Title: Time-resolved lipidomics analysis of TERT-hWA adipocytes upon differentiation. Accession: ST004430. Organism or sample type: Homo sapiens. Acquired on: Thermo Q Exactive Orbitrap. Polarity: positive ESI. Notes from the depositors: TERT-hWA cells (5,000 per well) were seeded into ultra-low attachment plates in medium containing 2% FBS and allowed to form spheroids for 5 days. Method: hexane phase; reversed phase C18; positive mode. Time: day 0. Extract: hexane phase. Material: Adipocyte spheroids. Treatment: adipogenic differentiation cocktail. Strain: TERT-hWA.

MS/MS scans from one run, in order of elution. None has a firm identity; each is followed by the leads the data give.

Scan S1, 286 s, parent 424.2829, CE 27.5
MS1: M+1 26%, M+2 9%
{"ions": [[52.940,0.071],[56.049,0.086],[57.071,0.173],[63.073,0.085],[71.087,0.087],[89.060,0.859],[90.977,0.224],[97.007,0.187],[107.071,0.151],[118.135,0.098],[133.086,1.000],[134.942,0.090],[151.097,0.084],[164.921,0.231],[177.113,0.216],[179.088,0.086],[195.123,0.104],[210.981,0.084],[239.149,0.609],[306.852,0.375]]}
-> Ranked ion formulas (unconfirmed): C20H43NO6P+ (47% of fragment height). The first would be C20H42NO6P as [M+H]+. Assuming C20H43NO6P+: fragments: 133.086 C6H13O3+, 107.071 C4H11O3+, 89.060 C4H9O2+, 71.087 C5H11+, 57.071 C4H9+, 56.049 C3H6N+. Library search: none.

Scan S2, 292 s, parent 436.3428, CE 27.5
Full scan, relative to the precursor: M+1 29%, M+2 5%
{"ions": [[57.071,0.155,"C4H9+"],[71.086,0.261,"C5H11+"],[113.133,0.032],[149.024,1.000,"C8H5O3+"],[164.921,0.035],[167.034,0.264,"C8H7O4+"],[191.071,0.086,"C11H11O3+"],[209.081,0.099,"C11H13O4+"],[232.908,0.055]]}
-> C26H46NO4+; most likely C26H42O4 as [M+NH4]+. No structure assigned. Likely class: Benzene and substituted derivatives. Confidence 0.91.
Possible structures for C26H42O4 [M+NH4]+ (probability): Dinonyl phthalate, CCCCCCCCCOC(=O)c1ccccc1C(=O)OCCCCCCCCC 0.11; Octyl decyl phthalate, CCCCCCCCCCOC(=O)c1ccccc1C(=O)OCCCCCCCC 0.05; 1-O-heptyl 2-O-undecyl benzene-1,2-dicarboxylate, CCCCCCCCCCCOC(=O)c1ccccc1C(=O)OCCCCCCC 0.04; bis(2-ethylheptyl) benzene-1,2-dicarboxylate, CCCCCC(CC)COC(=O)c1ccccc1C(=O)OCC(CC)CCCCC 0.03; other 0.77

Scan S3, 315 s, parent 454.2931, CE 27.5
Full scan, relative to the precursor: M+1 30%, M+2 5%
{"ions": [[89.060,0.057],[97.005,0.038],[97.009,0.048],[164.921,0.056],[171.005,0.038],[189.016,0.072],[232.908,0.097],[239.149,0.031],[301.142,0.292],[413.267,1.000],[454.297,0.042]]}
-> Ranked ion formulas (unconfirmed): C21H45NO7P+ (56% of fragment height). The first would be C21H44NO7P as [M+H]+. Assuming C21H45NO7P+: main product ions: 413.267 C19H42O7P+, 301.142 C11H26O7P+, 189.016 C3H10O7P+, 89.060 C4H9O2+. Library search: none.

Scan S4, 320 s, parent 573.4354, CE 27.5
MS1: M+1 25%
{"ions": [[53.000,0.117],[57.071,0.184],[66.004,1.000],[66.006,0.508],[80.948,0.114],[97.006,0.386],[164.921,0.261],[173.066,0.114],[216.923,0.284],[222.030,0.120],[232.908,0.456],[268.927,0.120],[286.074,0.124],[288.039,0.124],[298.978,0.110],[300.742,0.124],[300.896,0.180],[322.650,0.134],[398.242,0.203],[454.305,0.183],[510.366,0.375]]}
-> The ion is C35H58NO5+. What was isolated is the M+1 isotope of that ion.

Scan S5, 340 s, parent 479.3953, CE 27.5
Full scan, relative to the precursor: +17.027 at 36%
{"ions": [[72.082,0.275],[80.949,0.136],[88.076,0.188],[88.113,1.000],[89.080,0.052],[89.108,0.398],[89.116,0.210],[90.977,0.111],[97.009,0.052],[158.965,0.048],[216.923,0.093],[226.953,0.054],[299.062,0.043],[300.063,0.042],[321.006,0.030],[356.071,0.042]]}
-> Best ion formula, uncertain: C26H55O7+. Another ion of the same compound would help confirm this. Some main peaks are unassigned, so the spectrum may be mixed.

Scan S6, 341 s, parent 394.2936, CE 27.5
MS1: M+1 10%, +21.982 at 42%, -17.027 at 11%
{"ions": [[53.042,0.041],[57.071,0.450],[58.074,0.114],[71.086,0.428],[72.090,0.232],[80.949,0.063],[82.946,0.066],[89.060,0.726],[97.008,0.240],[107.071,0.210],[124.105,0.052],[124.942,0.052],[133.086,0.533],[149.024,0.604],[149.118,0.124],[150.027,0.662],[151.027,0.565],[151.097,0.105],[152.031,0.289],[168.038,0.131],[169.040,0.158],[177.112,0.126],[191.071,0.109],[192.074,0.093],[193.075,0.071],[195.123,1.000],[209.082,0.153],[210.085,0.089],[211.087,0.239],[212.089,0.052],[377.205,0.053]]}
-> Low-mass fragments fit 151.097 C6H15O4+, 149.118 C7H17O3+, 133.086 C6H13O3+, 107.071 C4H11O3+. Often a marker: 133.086 (polyethylene glycol unit); isomers are possible. No formula scored well. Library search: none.

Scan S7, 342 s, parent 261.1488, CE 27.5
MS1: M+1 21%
{"ions": [[57.071,0.227,"C4H9+"],[71.086,0.221,"C5H11+"],[85.102,0.061,"C6H13+"],[89.060,0.056],[97.007,0.227],[135.003,0.033],[149.024,1.000,"C8H5O3+"],[167.035,0.054],[191.071,0.154,"C11H11O3+"],[194.886,0.030],[209.081,0.204],[228.982,0.067],[261.146,0.057,"C16H21O3+ precursor"]]}
-> [M+H-H2O]+ of C16H22O4; a weak lead is Dibutyl phthalate, CCCCOC(=O)c1ccccc1C(=O)OCCCC or something close to it. Likely class: Benzene and substituted derivatives. Confidence 0.64.
Possible structures for C16H22O4 [M+H-H2O]+ (probability): Dibutyl phthalate, CCCCOC(=O)c1ccccc1C(=O)OCCCC 0.64; MEHP, CCCCC(CC)COC(=O)c1ccccc1C(=O)O 0.06; other 0.30

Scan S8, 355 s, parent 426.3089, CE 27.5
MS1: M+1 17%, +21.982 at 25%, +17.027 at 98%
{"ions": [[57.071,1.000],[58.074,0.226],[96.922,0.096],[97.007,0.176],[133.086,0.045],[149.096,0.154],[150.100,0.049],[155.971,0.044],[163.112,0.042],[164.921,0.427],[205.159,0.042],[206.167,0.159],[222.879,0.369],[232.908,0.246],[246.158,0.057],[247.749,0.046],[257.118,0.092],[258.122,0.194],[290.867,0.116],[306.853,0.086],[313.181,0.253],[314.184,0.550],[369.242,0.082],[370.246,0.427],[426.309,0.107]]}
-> Best ion formula, uncertain: C28H41O3+. What was isolated is the M+1 isotope of that ion.

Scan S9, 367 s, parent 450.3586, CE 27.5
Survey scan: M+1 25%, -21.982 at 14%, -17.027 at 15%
{"ions": [[57.071,0.317,"C4H9+"],[60.082,1.000],[65.891,0.139],[71.086,0.672,"C5H11+"],[74.917,0.127],[80.949,0.195],[84.873,0.118],[85.102,0.377,"C6H13+"],[88.113,0.133],[90.977,0.112],[97.007,0.306],[113.977,0.135],[128.954,0.228],[140.851,0.125],[149.024,0.283,"C8H5O3+"],[164.921,0.141],[444.081,0.132]]}
-> Best ion formula, uncertain: C27H48NO4+. This scan alone may not settle the call. Confidence 0.73.

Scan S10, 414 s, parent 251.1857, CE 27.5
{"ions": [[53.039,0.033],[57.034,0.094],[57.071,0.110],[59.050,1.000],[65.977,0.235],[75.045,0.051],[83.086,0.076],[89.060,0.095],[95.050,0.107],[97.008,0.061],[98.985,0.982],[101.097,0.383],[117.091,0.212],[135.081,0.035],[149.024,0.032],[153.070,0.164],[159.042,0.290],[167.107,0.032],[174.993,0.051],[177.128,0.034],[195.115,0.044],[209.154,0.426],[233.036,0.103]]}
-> C12H27O5+; most likely C12H26O5 as [M+H]+. No structure assigned. The spectrum may be mixed.

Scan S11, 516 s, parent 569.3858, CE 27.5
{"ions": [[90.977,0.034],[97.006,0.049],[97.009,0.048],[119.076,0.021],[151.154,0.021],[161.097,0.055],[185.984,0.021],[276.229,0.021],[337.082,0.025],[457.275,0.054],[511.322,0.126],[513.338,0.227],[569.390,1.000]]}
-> Ranked ion formulas (unconfirmed): C26H58N4O5PS+ (75% of fragment height). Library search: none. The spectrum may be mixed.

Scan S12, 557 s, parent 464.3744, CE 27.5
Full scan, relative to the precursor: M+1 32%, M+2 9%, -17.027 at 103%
{"ions": [[57.071,0.210,"C4H9+"],[71.086,0.223,"C5H11+"],[74.097,1.000],[85.102,0.190,"C6H13+"],[90.977,0.143],[91.120,0.101],[97.007,0.338],[102.128,0.305],[115.003,0.115,"C4H3O4+"],[135.003,0.137],[164.921,0.149],[409.224,0.110],[417.278,0.130]]}
-> Best ion formula, uncertain: C28H50NO4+. Confidence 0.81.

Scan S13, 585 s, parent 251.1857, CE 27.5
{"ions": [[57.034,0.077,"C3H5O+"],[57.071,0.042,"C4H9+"],[59.050,0.925,"C3H7O+"],[83.086,0.062,"C6H11+"],[89.060,0.093,"C4H9O2+"],[95.050,0.065,"C6H7O+"],[97.007,0.090],[98.985,1.000],[101.097,0.316,"C6H13O+"],[117.092,0.199,"C6H13O2+"],[149.024,0.059],[153.070,0.142],[159.042,0.246],[174.993,0.046],[191.105,0.043],[191.143,0.031],[195.115,0.037],[233.036,0.065],[233.154,0.037],[233.191,0.032]]}
-> C12H27O5+; most likely C12H26O5 as [M+H]+. No structure assigned. Likely class: Organooxygen compounds. Confidence 0.98. The spectrum may be mixed.
Possible structures for C12H26O5 [M+H]+ (probability): Tetrapropylene glycol, CC(O)COC(C)COC(C)COC(C)CO 0.31; 1-[2-[2-(2-hydroxypropoxy)propoxy]propoxy]propan-2-ol, CC(O)COCC(C)OCC(C)OCC(C)O 0.06; 3-[3-[3-(3-hydroxypropoxy)propoxy]propoxy]propan-1-ol, OCCCOCCCOCCCOCCCO 0.05; CC(O)COC(C)COCC(C)OCC(C)O 0.03; other 0.55

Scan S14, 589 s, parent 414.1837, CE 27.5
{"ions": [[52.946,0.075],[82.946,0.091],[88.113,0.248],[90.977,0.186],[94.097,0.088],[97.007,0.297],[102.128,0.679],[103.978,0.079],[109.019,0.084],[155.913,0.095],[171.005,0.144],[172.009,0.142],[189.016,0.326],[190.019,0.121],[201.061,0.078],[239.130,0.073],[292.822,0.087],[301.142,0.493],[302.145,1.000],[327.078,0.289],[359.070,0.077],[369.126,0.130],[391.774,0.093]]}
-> Low-mass fragments fit 102.128 C6H16N+, 88.113 C5H14N+. No formula scored well. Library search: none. The spectrum may be mixed.

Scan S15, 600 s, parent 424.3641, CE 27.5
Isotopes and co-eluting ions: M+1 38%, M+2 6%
{"ions": [[70.982,0.063],[82.946,0.095],[87.910,0.074],[89.060,1.000],[90.977,0.244],[97.008,0.243],[102.917,0.082],[107.071,0.120,"C4H11O3+"],[133.086,0.824],[149.118,0.152,"C7H17O3+"],[157.133,0.072],[164.154,0.074],[177.112,0.166],[195.123,0.086,"C8H19O5+"],[220.935,0.319],[228.978,0.070],[239.149,0.562,"C10H23O6+"],[279.759,0.075],[288.922,0.102],[306.852,0.096],[327.356,0.063],[341.723,0.063],[383.206,0.079]]}
-> [M+NH4]+ of C22H46O6; a weak lead is Laureth-5, CCCCCCCCCCCCOCCOCCOCCOCCOCCO or something close to it. Likely class: Organooxygen compounds. Confidence 0.58.
Possible structures for C22H46O6 [M+NH4]+ (probability): Laureth-5, CCCCCCCCCCCCOCCOCCOCCOCCOCCO 0.58; CCCCCCCCCCC(C)OCCOCCOCCOCCOCCO 0.11; other 0.31

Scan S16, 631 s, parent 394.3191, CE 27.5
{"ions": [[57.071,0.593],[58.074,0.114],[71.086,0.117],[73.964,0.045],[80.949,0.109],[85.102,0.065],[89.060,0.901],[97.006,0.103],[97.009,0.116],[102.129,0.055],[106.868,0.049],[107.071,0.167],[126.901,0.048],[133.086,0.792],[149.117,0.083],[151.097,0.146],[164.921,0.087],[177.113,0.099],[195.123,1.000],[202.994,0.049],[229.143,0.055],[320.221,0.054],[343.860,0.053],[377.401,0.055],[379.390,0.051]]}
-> Low-mass fragments fit 151.097 C6H15O4+, 149.117 C7H17O3+, 133.086 C6H13O3+, 107.071 C4H11O3+. Often a marker: 133.086 (polyethylene glycol unit); isomers are possible. No formula scored well. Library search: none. The spectrum may be mixed.
